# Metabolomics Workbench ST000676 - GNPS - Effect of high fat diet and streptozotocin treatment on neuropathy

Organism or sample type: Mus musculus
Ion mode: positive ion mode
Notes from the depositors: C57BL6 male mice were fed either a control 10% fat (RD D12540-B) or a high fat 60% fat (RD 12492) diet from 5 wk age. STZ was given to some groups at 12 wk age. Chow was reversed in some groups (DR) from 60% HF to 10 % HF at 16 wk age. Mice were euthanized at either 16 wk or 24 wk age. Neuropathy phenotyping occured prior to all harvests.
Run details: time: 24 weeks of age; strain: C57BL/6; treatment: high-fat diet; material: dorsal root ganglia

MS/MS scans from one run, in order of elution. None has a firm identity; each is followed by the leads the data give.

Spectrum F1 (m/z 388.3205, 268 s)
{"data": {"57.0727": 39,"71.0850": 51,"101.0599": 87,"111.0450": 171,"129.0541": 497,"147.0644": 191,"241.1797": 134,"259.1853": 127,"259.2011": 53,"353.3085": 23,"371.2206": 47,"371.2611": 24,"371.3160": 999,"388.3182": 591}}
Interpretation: Small ions: 101.0599 C5H9O2+, 71.0850 C5H11+.

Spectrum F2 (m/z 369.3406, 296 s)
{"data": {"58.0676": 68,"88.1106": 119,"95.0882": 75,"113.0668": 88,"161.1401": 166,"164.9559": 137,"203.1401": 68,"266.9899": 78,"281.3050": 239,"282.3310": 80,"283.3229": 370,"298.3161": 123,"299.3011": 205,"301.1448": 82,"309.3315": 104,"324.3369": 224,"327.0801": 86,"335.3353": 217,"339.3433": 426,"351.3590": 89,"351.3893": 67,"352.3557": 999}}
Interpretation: Small ions: 161.1401 C6H17N4O+.

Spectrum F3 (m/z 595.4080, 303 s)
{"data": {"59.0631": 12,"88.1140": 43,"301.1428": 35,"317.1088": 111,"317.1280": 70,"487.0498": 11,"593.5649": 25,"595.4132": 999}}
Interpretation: Ion formula probably C31H60N2NaO5S+. Another ion of the same compound would help confirm this.

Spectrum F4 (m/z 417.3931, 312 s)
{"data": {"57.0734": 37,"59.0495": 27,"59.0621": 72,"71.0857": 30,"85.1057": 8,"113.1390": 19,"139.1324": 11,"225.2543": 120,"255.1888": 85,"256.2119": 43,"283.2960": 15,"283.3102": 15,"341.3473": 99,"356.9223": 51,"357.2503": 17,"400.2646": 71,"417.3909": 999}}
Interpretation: Small ions: 71.0857 C5H11+, 59.0495 C3H7O+.

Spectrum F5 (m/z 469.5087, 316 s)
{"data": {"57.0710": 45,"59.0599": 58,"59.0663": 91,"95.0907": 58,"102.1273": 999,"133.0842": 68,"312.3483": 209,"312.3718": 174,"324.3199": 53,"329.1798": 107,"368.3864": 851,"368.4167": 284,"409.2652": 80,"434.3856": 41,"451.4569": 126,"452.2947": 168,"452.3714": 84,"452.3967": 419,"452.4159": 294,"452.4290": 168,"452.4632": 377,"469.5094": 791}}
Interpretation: Small ions: 102.1273 C6H16N+, 59.0599 C2H7N2+.

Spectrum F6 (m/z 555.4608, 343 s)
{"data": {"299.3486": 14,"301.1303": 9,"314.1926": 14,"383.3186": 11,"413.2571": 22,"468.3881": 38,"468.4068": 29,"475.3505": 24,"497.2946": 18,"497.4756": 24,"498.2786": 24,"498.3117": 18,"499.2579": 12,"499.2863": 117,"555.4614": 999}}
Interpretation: Ion formula probably C31H64NaO6+. Another ion of the same compound would help confirm this.

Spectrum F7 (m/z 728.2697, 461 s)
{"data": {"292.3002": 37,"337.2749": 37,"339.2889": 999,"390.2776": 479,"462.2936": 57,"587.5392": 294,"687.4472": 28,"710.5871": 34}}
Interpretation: Ranked ion formulas (unconfirmed): C40H42NO12+ 0.46.

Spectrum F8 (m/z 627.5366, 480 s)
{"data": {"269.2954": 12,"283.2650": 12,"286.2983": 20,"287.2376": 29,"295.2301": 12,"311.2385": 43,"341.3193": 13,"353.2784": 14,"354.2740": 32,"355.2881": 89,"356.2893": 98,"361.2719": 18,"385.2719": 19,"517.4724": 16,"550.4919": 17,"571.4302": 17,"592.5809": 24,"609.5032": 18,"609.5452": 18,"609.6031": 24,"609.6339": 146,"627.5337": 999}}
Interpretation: Ion formula probably C37H72NO6+. The selected precursor is its M+1 isotope peak.

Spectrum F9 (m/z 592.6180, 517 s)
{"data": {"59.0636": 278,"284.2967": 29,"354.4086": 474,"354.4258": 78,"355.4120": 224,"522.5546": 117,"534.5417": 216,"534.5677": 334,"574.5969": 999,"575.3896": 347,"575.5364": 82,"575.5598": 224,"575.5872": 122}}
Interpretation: Reads as inorganic or metal-containing ion. A better scan would help confirm this. (p = 0.59)

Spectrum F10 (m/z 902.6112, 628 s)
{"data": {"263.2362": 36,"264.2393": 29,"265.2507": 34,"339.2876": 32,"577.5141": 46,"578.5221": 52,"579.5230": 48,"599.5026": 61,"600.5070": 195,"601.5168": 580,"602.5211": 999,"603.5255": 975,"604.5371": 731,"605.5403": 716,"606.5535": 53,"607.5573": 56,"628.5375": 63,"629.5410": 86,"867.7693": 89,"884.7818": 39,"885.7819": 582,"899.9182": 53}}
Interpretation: Ion formula probably C48H89NO12P+. (p = 0.82).
Peak assignments: 601.5168 = C39H69O4+; 599.5026 = C39H67O4+
